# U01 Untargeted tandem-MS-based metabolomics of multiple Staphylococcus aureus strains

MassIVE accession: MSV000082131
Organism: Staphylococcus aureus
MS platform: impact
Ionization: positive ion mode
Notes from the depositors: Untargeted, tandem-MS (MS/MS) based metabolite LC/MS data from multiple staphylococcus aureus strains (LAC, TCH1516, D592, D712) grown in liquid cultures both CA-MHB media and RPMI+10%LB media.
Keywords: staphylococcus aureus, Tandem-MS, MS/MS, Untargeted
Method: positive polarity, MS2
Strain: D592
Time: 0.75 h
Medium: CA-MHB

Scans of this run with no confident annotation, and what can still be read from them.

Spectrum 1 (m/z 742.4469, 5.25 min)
strong (>30%): 229.157 [C16H21O+] 183.150 215.138 [C10H19N2O3+] 230.115 245.118 217.135 211.143 [C11H19N2O2+] 244.131 [C15H18NO2+] 226.119
medium (5-30%): 337.223 227.104 441.308 583.319 360.190
[M+H]+ of C38H59N7O8; a weak lead is CCC(C)C(NC(=O)C(NC(=O)C1CCCN1C(=O)C(Cc1ccccc1)NC(=O)C1CCCN1C(=O)CN)C(C)CC)C(=O)NC(C(=O)O)C(C)C or something close to it. A better scan would help confirm this.
Ranked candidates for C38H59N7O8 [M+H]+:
- CCC(C)C(NC(=O)C(NC(=O)C1CCCN1C(=O)C(Cc1ccccc1)NC(=O)C1CCCN1C(=O)CN)C(C)CC)C(=O)NC(C(=O)O)C(C)C (0.34)
- CCC(C)C(NC(=O)C1CCCN1C(=O)C(Cc1ccccc1)NC(=O)C1CCCN1C(=O)CN)C(=O)NC(CC(C)C)C(=O)NC(C(=O)O)C(C)C (0.10)
- something else (0.56)

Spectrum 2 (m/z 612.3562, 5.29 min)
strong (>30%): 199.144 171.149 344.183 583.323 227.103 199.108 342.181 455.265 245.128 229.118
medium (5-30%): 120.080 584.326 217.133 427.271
By mass alone: 171.149 C9H19N2O+, 120.080 C8H10N+. Commonly read as 120.080 (phenylalanine immonium), though other structures fit.

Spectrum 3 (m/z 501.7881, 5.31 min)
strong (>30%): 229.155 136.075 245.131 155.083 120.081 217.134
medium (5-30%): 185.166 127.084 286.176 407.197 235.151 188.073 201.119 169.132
By mass alone: 120.081 C8H10N+. Commonly read as 120.081 (phenylalanine immonium), though other structures fit.

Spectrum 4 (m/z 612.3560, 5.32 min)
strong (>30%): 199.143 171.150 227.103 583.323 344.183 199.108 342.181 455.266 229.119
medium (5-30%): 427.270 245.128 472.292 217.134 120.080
By mass alone: 120.080 C8H10N+. Commonly read as 120.080 (phenylalanine immonium), though other structures fit.

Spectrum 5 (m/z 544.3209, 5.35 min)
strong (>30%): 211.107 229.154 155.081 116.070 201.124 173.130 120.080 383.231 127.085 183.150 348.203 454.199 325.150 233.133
By mass alone: 120.080 C8H10N+, 116.070 C5H10NO2+. Commonly read as 120.080 (phenylalanine immonium), though other structures fit.

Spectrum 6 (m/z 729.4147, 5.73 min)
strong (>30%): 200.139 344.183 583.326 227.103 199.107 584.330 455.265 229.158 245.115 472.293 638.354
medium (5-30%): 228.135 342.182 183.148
No confident match or formula.

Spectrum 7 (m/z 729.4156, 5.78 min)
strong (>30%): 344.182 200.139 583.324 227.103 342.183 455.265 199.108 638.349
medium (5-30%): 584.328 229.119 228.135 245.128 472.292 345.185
Losses from the precursor: C3H9NO2 to 638.349.

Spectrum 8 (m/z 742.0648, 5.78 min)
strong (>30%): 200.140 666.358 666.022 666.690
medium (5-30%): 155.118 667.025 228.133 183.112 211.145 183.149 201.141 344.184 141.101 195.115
By mass alone: 155.118 C8H15N2O+.
